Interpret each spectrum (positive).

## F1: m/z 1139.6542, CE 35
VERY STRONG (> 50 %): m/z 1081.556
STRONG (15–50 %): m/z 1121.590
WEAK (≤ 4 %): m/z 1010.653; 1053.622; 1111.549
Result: Ion formula probably C60H92KN8O11+. This ion alone may not settle the call. Much of the strong signal is not assigned to this ion. Elutes at 55.0 min.

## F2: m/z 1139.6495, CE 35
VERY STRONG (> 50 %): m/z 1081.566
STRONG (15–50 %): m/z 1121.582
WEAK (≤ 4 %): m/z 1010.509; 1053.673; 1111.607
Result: Tentatively Aureobasidin A, CCC(C)C1NC(=O)C2CCCN2C(=O)C(Cc2ccccc2)N(C)C(=O)C(Cc2ccccc2)NC(=O)C(C(C)C)N(C)C(=O)C(C(C)CC)OC(=O)C(C(C)(C)O)N(C)C(=O)C(CC(C)C)NC(=O)C(C(C)C)N(C)C1=O or a related isomer (C60H92N8O11, [M+K]+). This ion alone may not settle the call. (p = 0.68). Elutes at 54.9 min.

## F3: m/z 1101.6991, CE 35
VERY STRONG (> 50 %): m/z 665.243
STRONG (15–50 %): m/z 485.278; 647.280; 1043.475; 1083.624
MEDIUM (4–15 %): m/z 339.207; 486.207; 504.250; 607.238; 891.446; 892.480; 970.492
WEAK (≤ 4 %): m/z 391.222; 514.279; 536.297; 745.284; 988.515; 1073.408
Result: Tentatively Aureobasidin A, CCC(C)C1NC(=O)C2CCCN2C(=O)C(Cc2ccccc2)N(C)C(=O)C(Cc2ccccc2)NC(=O)C(C(C)C)N(C)C(=O)C(C(C)CC)OC(=O)C(C(C)(C)O)N(C)C(=O)C(CC(C)C)NC(=O)C(C(C)C)N(C)C1=O or a related isomer (C60H92N8O11, [M+H]+). This scan alone may not settle the call. (p = 0.52). Elutes at 55.1 min.
Ranked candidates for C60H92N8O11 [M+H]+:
  52% Aureobasidin A, CCC(C)C1NC(=O)C2CCCN2C(=O)C(Cc2ccccc2)N(C)C(=O)C(Cc2ccccc2)NC(=O)C(C(C)C)N(C)C(=O)C(C(C)CC)OC(=O)C(C(C)(C)O)N(C)C(=O)C(CC(C)C)NC(=O)C(C(C)C)N(C)C1=O
  3% CCC(C)C1OC(=O)C(C(C)(C)O)N(C)C(=O)C(CC(C)C)NC(=O)C(C(C)C)N(C)C(=O)C(CC(C)C)NC(=O)C2CCCN2C(=O)C(Cc2ccccc2)N(C)C(=O)C(Cc2ccccc2)NC(=O)C(C(C)C)N(C)C1=O
  45% other

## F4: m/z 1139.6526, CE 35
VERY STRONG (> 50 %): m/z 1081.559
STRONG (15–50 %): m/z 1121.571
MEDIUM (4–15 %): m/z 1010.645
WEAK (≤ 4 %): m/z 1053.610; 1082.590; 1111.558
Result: Ion formula probably C60H92KN8O11+. This ion alone may not settle the call. Much of the strong signal is not assigned to this ion. Elutes at 54.8 min.

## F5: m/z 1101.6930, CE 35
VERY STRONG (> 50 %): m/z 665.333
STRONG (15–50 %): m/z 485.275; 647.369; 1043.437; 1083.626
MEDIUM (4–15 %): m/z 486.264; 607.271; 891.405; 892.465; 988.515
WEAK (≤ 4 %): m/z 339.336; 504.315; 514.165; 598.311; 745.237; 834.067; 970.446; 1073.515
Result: Tentatively Aureobasidin A, CCC(C)C1NC(=O)C2CCCN2C(=O)C(Cc2ccccc2)N(C)C(=O)C(Cc2ccccc2)NC(=O)C(C(C)C)N(C)C(=O)C(C(C)CC)OC(=O)C(C(C)(C)O)N(C)C(=O)C(CC(C)C)NC(=O)C(C(C)C)N(C)C1=O or a related isomer (C60H92N8O11, [M+H]+). This scan alone may not settle the call. (p = 0.52). Elutes at 55.0 min.
Ranked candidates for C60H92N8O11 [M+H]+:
  52% Aureobasidin A, CCC(C)C1NC(=O)C2CCCN2C(=O)C(Cc2ccccc2)N(C)C(=O)C(Cc2ccccc2)NC(=O)C(C(C)C)N(C)C(=O)C(C(C)CC)OC(=O)C(C(C)(C)O)N(C)C(=O)C(CC(C)C)NC(=O)C(C(C)C)N(C)C1=O
  3% CCC(C)C1OC(=O)C(C(C)(C)O)N(C)C(=O)C(CC(C)C)NC(=O)C(C(C)C)N(C)C(=O)C(CC(C)C)NC(=O)C2CCCN2C(=O)C(Cc2ccccc2)N(C)C(=O)C(Cc2ccccc2)NC(=O)C(C(C)C)N(C)C1=O
  45% other

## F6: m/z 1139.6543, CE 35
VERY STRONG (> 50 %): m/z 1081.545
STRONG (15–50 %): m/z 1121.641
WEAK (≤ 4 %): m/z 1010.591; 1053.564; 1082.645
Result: Mass differences fit H2O to 1121.641. Ion formula probably C60H92KN8O11+. This ion alone may not settle the call. Much of the strong signal is not assigned to this ion. Elutes at 54.9 min.

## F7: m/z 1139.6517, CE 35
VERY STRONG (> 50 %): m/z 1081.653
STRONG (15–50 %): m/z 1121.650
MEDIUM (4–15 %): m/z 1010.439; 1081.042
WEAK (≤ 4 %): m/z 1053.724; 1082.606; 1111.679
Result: Tentatively Aureobasidin A, CCC(C)C1NC(=O)C2CCCN2C(=O)C(Cc2ccccc2)N(C)C(=O)C(Cc2ccccc2)NC(=O)C(C(C)C)N(C)C(=O)C(C(C)CC)OC(=O)C(C(C)(C)O)N(C)C(=O)C(CC(C)C)NC(=O)C(C(C)C)N(C)C1=O or a related isomer (C60H92N8O11, [M+K]+). This ion alone may not settle the call. (p = 0.52). Elutes at 55.0 min.

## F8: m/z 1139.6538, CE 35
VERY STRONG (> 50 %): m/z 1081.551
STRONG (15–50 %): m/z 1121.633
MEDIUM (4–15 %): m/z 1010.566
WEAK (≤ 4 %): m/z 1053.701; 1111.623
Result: Ion formula probably C60H92KN8O11+. This ion alone may not settle the call. Much of the strong signal is not assigned to this ion. Elutes at 54.9 min.

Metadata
Study organism: Brassica oleracea var. capitata
Instrument: LTQ-FT (Thermo Fisher Scientific)
This injection: tissue: leaf; cultivar: Satsuki Jouou; organism: Brassica oleracea var. capitata
Project: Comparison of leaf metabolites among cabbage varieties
